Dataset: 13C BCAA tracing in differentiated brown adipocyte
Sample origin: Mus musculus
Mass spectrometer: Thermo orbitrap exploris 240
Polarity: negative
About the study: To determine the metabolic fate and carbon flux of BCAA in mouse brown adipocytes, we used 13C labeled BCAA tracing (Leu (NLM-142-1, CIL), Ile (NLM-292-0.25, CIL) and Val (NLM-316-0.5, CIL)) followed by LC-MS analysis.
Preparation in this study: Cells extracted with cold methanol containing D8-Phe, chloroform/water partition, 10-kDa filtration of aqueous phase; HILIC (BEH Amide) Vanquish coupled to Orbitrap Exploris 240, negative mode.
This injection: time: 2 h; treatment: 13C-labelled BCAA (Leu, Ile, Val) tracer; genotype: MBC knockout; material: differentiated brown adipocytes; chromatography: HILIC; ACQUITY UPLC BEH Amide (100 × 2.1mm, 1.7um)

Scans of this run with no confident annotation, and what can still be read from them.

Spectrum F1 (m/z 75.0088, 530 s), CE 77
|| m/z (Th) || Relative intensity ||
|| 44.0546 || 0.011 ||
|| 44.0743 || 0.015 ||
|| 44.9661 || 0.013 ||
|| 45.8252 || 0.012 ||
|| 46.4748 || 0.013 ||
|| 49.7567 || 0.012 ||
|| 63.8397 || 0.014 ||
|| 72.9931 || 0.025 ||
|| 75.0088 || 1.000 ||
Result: C2H3O3-; most likely C2H4O3 as [M-H]-. No structure assigned.

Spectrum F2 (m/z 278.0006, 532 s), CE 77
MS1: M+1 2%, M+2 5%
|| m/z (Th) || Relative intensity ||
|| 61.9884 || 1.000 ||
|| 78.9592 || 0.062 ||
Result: Candidate ion formulas, none certain: C7H9N3O5PS- 0.54. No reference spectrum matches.

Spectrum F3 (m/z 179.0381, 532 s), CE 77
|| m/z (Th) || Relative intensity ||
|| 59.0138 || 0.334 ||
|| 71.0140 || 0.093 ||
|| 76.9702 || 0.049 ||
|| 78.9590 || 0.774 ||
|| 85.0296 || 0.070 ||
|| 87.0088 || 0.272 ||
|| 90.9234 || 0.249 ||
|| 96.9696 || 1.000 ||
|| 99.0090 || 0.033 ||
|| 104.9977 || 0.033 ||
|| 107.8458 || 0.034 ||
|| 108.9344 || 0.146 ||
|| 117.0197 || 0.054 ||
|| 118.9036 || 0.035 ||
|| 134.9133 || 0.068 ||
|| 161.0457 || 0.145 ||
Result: Low-mass fragments fit 117.0197 C4H5O4-, 87.0088 C3H3O3-, 85.0296 C4H5O2-, 71.0140 C3H3O2-, 59.0138 C2H3O2-. No formula scored well. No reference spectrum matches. The spectrum may be mixed.
